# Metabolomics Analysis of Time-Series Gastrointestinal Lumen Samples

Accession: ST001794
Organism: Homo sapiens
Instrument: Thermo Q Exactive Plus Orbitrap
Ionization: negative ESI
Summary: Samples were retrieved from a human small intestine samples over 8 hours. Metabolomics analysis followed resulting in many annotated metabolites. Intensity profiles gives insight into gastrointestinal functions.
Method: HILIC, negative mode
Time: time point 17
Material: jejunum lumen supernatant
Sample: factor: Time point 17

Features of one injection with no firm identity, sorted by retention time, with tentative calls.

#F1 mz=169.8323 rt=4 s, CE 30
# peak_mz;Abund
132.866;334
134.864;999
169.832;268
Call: Reads as inorganic or metal-containing ion. A better scan would help confirm this.

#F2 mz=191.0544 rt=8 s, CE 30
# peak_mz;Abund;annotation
85.028;84;C4H5O2-
87.007;50;C3H3O3-
93.033;15;C6H5O- (CH6O5 lost)
102.947;64;
111.007;29;C5H3O3- (C2H8O3 lost)
127.038;16;C6H7O3- (CH2O2 + H2O lost)
145.861;12;
155.160;13;
173.043;15;C7H9O5- (H2O lost)
191.054;999;C7H11O6- (precursor)
Call: Likely Quinic acid, O=C(O)C1(O)CC(O)C(O)C(O)C1 (C7H12O6, [M-H]-). Class: Organooxygen compounds.
Candidates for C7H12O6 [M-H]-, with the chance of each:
0.86 Quinic acid, O=C(O)C1(O)CC(O)C(O)C(O)C1
0.14 none of these

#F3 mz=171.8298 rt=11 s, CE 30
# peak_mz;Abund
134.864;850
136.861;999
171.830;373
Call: Reads as inorganic or metal-containing ion. A better scan would help confirm this.

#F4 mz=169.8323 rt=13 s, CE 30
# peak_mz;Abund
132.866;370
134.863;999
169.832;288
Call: Reads as inorganic or metal-containing ion. A better scan would help confirm this.

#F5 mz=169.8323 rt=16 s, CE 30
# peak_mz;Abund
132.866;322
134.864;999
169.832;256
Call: Reads as inorganic or metal-containing ion. A better scan would help confirm this.

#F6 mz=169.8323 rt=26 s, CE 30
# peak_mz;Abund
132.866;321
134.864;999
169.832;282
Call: Reads as inorganic or metal-containing ion. A better scan would help confirm this.

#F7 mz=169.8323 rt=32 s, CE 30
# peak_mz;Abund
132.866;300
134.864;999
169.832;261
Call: Reads as inorganic or metal-containing ion. A better scan would help confirm this.

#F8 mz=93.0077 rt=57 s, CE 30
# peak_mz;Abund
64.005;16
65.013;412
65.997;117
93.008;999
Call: Losses from the precursor: HCN to 65.997, CO to 65.013.

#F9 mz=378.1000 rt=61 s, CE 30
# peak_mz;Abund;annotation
298.143;999;C18H20NO3- (SO3 lost)
378.100;315;C18H20NO6S- (precursor)
Call: Best ion formula, uncertain: C18H20NO6S-. A better scan would help confirm this.

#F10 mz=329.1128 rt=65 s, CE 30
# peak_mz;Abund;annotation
54.065;36;
83.866;43;
103.109;36;
122.059;91;C7H8NO-
134.059;71;C8H8NO-
136.075;78;C8H10NO-
138.053;54;C7H8NO2-
148.075;359;C9H10NO-
150.055;175;C8H8NO2-
189.064;49;C10H9N2O2-
201.066;175;C11H9N2O2-
227.081;65;C13H11N2O2-
229.097;771;C13H13N2O2-
242.104;63;
243.113;999;C14H15N2O2- (C3H2O3 lost)
267.113;375;C16H15N2O2- (CH2O3 lost)
285.123;746;C16H17N2O3- (CO2 lost)
329.113;326;C17H17N2O5- (precursor)
Call: Best ion formula, uncertain: C17H17N2O5-. A better scan would help confirm this.

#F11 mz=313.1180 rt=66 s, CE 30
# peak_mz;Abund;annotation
122.060;62;C7H8NO-
134.059;66;C8H8NO-
148.075;63;C9H10NO-
213.102;46;C13H13N2O-
226.122;37;
227.118;75;C14H15N2O- (C3H2O3 lost)
241.097;140;C14H13N2O2- (C3H4O2 lost)
241.133;37;
242.104;57;
251.117;109;C16H15N2O- (CH2O3 lost)
253.098;34;
254.105;999;
269.128;291;C16H17N2O2- (CO2 lost)
283.107;101;C16H15N2O3- (CH2O lost)
298.095;52;
313.118;995;C17H17N2O4- (precursor)
Call: Best ion formula, uncertain: C17H17N2O4-. A better scan would help confirm this.
Candidates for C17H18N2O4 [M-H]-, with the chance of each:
0.06 COc1ccc2[nH]c3c(c2c1)CCN1C(=O)CC(C(=O)O)C31C (in silico)
0.04 C=CC1=C(C)C(=Cc2[nH]c(C=O)c(CCC(=O)O)c2C)NC1=O
0.03 CCC1=C(C)C(=O)n2c1cc1c(C)c(CC(=O)O)c(C)n1c2=O
0.87 none of these

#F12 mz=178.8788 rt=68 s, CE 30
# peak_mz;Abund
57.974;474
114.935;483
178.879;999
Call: Reads as inorganic or metal-containing ion. A better scan would help confirm this.

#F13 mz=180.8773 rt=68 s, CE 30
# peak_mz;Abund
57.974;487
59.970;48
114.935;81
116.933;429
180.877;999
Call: Reads as inorganic or metal-containing ion.

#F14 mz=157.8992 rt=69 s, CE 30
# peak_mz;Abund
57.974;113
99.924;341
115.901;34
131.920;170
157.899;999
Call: Reads as inorganic or metal-containing ion.

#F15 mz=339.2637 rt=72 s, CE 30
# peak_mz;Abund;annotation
196.170;59;C12H22NO-
214.180;999;C12H24NO2-
240.159;395;C13H22NO3- (C6H13N lost)
339.264;380;C19H35N2O3- (precursor)
Call: Likely CUDA (internal standard), O=C(O)CCCCCCCCCCCNC(=O)NC1CCCCC1 or a close isomer (C19H36N2O3, [M-H]-).
Candidates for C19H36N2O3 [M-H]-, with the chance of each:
0.38 CUDA (internal standard), O=C(O)CCCCCCCCCCCNC(=O)NC1CCCCC1
0.62 none of these
